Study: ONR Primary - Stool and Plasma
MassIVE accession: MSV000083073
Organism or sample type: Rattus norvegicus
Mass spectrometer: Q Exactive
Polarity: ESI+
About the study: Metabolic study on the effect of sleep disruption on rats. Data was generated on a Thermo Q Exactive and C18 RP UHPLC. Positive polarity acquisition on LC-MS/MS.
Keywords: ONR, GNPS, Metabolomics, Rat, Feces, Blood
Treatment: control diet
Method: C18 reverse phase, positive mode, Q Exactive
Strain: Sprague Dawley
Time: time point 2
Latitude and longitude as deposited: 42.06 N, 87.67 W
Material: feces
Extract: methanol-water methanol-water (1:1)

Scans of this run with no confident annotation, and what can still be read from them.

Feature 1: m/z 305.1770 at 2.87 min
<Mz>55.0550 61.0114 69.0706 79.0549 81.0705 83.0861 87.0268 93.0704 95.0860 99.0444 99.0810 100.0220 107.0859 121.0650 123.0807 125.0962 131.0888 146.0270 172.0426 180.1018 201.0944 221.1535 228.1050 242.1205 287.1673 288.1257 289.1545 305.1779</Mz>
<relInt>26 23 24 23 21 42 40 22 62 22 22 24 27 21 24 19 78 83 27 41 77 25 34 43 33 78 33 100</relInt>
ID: Mass differences fit H2O to 287.1673. Small ions: 107.0859 C8H11+, 99.0810 C6H11O+, 99.0444 C5H7O2+, 95.0860 C7H11+, 93.0704 C7H9+, 83.0861 C6H11+, 81.0705 C6H9+, 79.0549 C6H7+.

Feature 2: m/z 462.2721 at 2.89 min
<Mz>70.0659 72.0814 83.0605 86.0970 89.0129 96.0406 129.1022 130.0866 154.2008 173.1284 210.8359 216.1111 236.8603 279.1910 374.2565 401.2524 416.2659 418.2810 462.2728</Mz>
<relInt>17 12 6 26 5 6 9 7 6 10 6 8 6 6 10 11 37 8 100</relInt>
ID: Small ions: 173.1284 C8H17N2O2+, 130.0866 C6H12NO2+, 129.1022 C6H13N2O+, 86.0970 C5H12N+, 83.0605 C4H7N2+, 72.0814 C4H10N+. Commonly read as 86.0970 (leucine or isoleucine immonium), though other structures fit.

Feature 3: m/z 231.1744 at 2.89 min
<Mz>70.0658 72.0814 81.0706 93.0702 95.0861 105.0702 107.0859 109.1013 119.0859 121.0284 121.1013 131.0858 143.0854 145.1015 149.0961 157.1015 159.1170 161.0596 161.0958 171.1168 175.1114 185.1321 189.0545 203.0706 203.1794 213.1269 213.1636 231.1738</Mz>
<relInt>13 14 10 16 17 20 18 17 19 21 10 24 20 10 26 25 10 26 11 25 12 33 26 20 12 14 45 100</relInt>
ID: Mass differences fit H2O to 213.1636, CO to 203.1794, C2H6O to 185.1321, C4H8 to 175.1114. Small ions: 171.1168 C13H15+, 157.1015 C12H13+, 149.0961 C10H13O+, 143.0854 C11H11+, 131.0858 C10H11+, 119.0859 C9H11+, 107.0859 C8H11+, 105.0702 C8H9+.

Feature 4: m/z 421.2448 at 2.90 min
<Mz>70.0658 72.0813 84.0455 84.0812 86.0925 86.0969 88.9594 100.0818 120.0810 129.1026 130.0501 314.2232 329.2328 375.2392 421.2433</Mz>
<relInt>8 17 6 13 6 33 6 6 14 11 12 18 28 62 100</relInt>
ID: Formula candidates: C21H33N4O5+ 0.63. If right, neutral C21H32N4O5, [M+H]+. Mass differences fit CH2O2 to 375.2392. Small ions: 130.0501 C5H8NO3+, 129.1026 C6H13N2O+, 120.0810 C8H10N+, 86.0969 C5H12N+, 84.0812 C5H10N+, 72.0813 C4H10N+. Commonly read as 120.0810 (phenylalanine immonium), 86.0969 (leucine or isoleucine immonium), 84.0812 (lysine or pipecolate immonium), though other structures fit.

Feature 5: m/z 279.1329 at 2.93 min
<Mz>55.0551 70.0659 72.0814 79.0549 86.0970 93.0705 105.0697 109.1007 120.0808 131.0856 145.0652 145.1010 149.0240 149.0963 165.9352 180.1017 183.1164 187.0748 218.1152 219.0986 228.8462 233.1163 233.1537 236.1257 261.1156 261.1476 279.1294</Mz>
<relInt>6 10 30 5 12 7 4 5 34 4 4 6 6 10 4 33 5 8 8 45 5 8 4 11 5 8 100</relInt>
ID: Small ions: 149.0963 C10H13O+, 131.0856 C10H11+, 120.0808 C8H10N+, 105.0697 C8H9+, 93.0705 C7H9+, 86.0970 C5H12N+, 79.0549 C6H7+, 72.0814 C4H10N+. Commonly read as 120.0808 (phenylalanine immonium), 86.0970 (leucine or isoleucine immonium), though other structures fit.

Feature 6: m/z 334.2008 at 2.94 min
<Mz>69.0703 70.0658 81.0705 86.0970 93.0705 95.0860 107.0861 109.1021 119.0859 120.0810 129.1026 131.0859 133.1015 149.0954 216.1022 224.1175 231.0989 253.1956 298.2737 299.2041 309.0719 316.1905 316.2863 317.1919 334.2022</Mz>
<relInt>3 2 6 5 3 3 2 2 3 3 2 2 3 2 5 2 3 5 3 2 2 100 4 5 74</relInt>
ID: Composition C19H28NO4+; not identified further.

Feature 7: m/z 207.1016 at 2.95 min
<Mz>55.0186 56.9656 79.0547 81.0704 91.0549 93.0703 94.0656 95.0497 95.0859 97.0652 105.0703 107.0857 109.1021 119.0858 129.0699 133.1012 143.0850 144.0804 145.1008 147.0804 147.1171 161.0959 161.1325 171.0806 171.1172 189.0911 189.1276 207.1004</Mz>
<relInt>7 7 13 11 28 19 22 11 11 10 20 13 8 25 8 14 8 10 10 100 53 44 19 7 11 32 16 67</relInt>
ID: Mass differences fit H2O to 189.0911, CH2O2 to 161.0959, C2H4O2 to 147.0804, C2H2O3 to 133.1012. Small ions: 147.1171 C11H15+, 147.0804 C10H11O+, 133.1012 C10H13+, 119.0858 C9H11+, 107.0857 C8H11+, 105.0703 C8H9+, 93.0703 C7H9+, 91.0549 C7H7+. Commonly read as 91.0549 (benzyl or tropylium), though other structures fit.

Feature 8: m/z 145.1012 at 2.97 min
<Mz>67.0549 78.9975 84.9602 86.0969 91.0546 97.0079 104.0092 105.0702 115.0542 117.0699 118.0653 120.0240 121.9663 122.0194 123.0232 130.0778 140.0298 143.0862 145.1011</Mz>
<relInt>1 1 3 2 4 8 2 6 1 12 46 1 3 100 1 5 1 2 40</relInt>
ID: Composition C11H13+; not identified further. This scan alone may not settle the call. Some main peaks are unassigned, so the spectrum may be mixed.

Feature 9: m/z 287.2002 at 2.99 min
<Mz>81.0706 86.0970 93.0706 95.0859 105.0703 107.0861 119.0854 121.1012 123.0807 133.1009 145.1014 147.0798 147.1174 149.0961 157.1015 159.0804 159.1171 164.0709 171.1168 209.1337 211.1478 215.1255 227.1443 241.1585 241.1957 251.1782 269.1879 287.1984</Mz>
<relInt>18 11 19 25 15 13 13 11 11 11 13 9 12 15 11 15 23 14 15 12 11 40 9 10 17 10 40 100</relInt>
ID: Mass differences fit CH2O2 to 241.1957, C2H6O to 241.1585. Small ions: 171.1168 C13H15+, 159.1171 C12H15+, 159.0804 C11H11O+, 149.0961 C10H13O+, 145.1014 C11H13+, 105.0703 C8H9+, 95.0859 C7H11+, 93.0706 C7H9+.

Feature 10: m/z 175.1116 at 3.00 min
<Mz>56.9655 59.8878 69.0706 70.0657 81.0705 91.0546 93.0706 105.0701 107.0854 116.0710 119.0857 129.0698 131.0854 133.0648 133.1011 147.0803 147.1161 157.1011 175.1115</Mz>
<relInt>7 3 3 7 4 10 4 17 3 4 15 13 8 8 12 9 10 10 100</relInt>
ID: Mass differences fit H2O to 157.1011, CO to 147.1161, C2H2O to 133.1011, C2H6O to 129.0698. Small ions: 157.1011 C12H13+, 133.1011 C10H13+, 133.0648 C9H9O+, 131.0854 C10H11+, 129.0698 C10H9+, 119.0857 C9H11+, 105.0701 C8H9+, 91.0546 C7H7+. Commonly read as 91.0546 (benzyl or tropylium), though other structures fit.

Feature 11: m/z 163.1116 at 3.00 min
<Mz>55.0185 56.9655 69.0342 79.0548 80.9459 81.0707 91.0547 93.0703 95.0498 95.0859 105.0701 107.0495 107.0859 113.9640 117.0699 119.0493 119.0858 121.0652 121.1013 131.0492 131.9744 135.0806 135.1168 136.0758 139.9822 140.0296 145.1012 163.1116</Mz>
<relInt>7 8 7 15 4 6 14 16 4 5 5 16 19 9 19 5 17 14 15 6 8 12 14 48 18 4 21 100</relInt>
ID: Composition C11H15O+; not identified further. Confidence 1.00.

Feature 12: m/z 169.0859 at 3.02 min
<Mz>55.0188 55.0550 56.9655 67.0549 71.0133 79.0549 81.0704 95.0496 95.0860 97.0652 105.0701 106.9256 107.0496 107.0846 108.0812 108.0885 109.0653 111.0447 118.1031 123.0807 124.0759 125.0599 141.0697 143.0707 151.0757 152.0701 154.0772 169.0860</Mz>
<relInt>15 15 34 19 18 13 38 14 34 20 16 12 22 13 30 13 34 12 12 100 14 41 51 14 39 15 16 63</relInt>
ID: Likely formula C9H12O3 ([M+H]+, ion C9H13O3+). Confidence 0.82.

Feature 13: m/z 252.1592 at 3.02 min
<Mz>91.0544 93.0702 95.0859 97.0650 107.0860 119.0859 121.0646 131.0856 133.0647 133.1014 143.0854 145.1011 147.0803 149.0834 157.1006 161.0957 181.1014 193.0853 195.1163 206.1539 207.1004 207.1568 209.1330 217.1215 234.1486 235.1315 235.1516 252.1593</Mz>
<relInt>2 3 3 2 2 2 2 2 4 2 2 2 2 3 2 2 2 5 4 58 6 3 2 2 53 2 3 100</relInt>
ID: Likely formula C14H21NO3 ([M+H]+, ion C14H22NO3+). Confidence 0.88.
Ranked candidates for C14H21NO3 [M+H]+: 0.10 CC(C)CC(NCCc1ccc(O)cc1)C(=O)O; 0.06 8-(5-hydroxy-6-methyl-2-pyridinyl)octanoic acid, Cc1nc(CCCCCCCC(=O)O)ccc1O; 0.05 2-[(2-hydroxy-2-phenylethyl)amino]-4-methylpentanoic acid, CC(C)CC(NCC(O)c1ccccc1)C(=O)O; 0.79 none of these

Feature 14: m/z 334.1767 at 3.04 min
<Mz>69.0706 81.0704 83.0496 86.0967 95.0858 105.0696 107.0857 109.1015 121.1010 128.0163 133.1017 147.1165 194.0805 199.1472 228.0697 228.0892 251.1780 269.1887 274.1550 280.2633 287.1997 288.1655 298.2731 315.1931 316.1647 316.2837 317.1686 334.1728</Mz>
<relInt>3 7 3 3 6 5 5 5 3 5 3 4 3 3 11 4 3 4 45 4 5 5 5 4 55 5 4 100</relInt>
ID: Small ions: 133.1017 C10H13+, 109.1015 C8H13+, 107.0857 C8H11+, 105.0696 C8H9+, 95.0858 C7H11+, 86.0967 C5H12N+, 83.0496 C5H7O+, 81.0704 C6H9+.

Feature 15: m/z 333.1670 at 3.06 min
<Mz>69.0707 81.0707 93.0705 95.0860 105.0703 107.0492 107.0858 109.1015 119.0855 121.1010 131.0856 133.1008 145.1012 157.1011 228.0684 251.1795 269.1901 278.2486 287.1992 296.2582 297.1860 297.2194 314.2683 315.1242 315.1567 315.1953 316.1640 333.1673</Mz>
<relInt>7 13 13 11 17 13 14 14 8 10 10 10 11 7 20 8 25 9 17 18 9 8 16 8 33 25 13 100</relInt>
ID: Mass differences fit H2O to 315.1567. Small ions: 145.1012 C11H13+, 131.0856 C10H11+, 109.1015 C8H13+, 107.0858 C8H11+, 107.0492 C7H7O+, 105.0703 C8H9+, 95.0860 C7H11+, 93.0705 C7H9+.
